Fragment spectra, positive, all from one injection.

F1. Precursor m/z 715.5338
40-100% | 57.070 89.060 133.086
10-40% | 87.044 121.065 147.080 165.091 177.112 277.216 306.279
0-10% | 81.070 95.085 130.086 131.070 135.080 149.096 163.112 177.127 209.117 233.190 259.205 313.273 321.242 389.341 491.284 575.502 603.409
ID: Ion formula probably C40H75O10+. This ion alone may not settle the call. RT = 8.9 min

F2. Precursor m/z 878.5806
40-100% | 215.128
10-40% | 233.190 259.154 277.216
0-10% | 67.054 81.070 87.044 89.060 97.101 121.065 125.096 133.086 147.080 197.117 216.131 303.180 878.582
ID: Low-mass fragments fit 133.086 C6H13O3+, 125.096 C8H13O+, 121.065 C8H9O+, 89.060 C4H9O2+, 87.044 C4H7O2+. RT = 7.4 min

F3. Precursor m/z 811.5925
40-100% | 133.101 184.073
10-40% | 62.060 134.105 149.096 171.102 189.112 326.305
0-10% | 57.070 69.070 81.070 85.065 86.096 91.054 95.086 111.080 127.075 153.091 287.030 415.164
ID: Low-mass fragments fit 171.102 C9H15O3+, 149.096 C10H13O+, 133.101 C10H13+, 91.054 C7H7+, 62.060 C2H8NO+. RT = 7.7 min

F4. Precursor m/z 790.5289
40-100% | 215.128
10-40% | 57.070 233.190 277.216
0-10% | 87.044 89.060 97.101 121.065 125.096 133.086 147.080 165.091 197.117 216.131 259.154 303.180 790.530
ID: Low-mass fragments fit 121.065 C8H9O+, 89.060 C4H9O2+, 87.044 C4H7O2+, 57.070 C4H9+. RT = 7.5 min

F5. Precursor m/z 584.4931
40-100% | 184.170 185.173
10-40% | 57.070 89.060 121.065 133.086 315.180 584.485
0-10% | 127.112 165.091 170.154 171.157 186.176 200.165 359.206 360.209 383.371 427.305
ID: Low-mass fragments fit 170.154 C10H20NO+, 133.086 C6H13O3+, 121.065 C8H9O+, 89.060 C4H9O2+, 57.070 C4H9+. Possible markers: 89.060 (polyethylene glycol unit). RT = 9.0 min

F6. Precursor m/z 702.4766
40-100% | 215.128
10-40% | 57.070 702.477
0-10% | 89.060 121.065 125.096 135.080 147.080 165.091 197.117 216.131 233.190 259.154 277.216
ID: Low-mass fragments fit 135.080 C9H11O+, 121.065 C8H9O+, 57.070 C4H9+. Candidate ion formulas, none certain: C37H68NO11+ (92% of fragment height). RT = 7.5 min

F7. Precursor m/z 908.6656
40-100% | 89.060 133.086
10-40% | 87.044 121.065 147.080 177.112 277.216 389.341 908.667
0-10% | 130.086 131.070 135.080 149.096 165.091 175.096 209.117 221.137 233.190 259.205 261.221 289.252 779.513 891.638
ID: Low-mass fragments fit 133.086 C6H13O3+, 131.070 C6H11O3+, 121.065 C8H9O+, 89.060 C4H9O2+, 87.044 C4H7O2+. Possible markers: 133.086 (polyethylene glycol unit), 89.060 (polyethylene glycol unit). RT = 8.8 min

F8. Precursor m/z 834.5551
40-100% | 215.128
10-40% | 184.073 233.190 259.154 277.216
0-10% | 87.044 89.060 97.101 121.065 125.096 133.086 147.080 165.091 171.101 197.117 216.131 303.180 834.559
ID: Low-mass fragments fit 171.101 C9H15O3+, 125.096 C8H13O+, 121.065 C8H9O+, 89.060 C4H9O2+, 87.044 C4H7O2+. RT = 7.5 min

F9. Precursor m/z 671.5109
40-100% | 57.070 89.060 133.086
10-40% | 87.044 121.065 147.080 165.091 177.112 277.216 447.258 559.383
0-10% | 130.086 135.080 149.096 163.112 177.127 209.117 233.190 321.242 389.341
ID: Low-mass fragments fit 133.086 C6H13O3+, 121.065 C8H9O+, 89.060 C4H9O2+, 87.044 C4H7O2+, 57.070 C4H9+. Possible markers: 133.086 (polyethylene glycol unit), 89.060 (polyethylene glycol unit). Candidate ion formulas, none certain: C38H71O9+ (97% of fragment height). RT = 8.9 min

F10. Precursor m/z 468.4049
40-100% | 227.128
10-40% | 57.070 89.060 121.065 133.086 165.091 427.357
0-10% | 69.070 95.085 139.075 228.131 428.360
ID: Ion formula probably C28H54NO4+. RT = 9.0 min

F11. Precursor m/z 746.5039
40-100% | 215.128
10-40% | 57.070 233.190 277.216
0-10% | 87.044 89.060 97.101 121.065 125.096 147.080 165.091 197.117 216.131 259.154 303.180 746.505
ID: Candidate ion formulas, none certain: C39H72NO12+ (95% of fragment height). If C39H72NO12+: main product ions: 215.128 C11H19O4+, 57.070 C4H9+. RT = 7.5 min

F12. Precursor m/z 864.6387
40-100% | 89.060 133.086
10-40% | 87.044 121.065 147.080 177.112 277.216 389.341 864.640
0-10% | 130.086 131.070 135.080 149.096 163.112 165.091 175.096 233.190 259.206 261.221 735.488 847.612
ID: Low-mass fragments fit 149.096 C10H13O+, 133.086 C6H13O3+, 121.065 C8H9O+, 89.060 C4H9O2+, 87.044 C4H7O2+. Possible markers: 133.086 (polyethylene glycol unit), 89.060 (polyethylene glycol unit). RT = 8.7 min

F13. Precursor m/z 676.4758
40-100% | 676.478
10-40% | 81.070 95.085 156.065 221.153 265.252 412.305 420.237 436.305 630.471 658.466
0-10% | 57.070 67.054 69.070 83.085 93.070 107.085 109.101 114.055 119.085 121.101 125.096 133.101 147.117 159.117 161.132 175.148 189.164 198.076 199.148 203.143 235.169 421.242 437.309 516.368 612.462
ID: Mass differences fit H2O to 658.466, CH2O2 to 630.471. Low-mass fragments fit 156.065 C7H10NO3+, 119.085 C9H11+, 107.085 C8H11+, 95.085 C7H11+, 81.070 C6H9+. Candidate ion formulas, none certain: C39H66NO8+ (100% of fragment height). The first would be C39H65NO8 as [M+H]+. RT = 9.1 min

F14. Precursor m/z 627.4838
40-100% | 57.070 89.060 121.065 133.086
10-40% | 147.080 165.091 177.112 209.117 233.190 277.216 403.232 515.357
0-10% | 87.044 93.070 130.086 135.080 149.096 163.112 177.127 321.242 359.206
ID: Low-mass fragments fit 133.086 C6H13O3+, 121.065 C8H9O+, 89.060 C4H9O2+, 87.044 C4H7O2+, 57.070 C4H9+. Possible markers: 133.086 (polyethylene glycol unit), 89.060 (polyethylene glycol unit). Candidate ion formulas, none certain: C36H67O8+ (97% of fragment height). RT = 8.9 min

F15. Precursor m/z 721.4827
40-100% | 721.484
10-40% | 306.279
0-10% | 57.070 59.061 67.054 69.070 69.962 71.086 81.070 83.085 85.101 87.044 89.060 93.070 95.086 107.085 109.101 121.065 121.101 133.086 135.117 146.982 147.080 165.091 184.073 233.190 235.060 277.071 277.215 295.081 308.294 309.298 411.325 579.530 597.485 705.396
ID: Low-mass fragments fit 121.065 C8H9O+, 95.086 C7H11+, 89.060 C4H9O2+, 81.070 C6H9+, 57.070 C4H9+. Possible markers: 89.060 (polyethylene glycol unit). RT = 9.1 min

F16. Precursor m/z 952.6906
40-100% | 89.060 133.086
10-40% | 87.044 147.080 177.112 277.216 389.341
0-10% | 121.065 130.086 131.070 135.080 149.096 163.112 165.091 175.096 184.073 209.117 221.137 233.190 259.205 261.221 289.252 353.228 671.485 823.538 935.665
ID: Low-mass fragments fit 133.086 C6H13O3+, 131.070 C6H11O3+, 121.065 C8H9O+, 89.060 C4H9O2+, 87.044 C4H7O2+. Possible markers: 133.086 (polyethylene glycol unit), 89.060 (polyethylene glycol unit). RT = 8.7 min

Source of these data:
Organism or sample type: Alternaria
Mass spectrometer: Q Exactive
Material: fungal culture extract
Method: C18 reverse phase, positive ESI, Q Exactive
Extract: ethyl acetate
Time: 3 weeks
Data set: Chemical and Genetic Fungal Diversity
Accession: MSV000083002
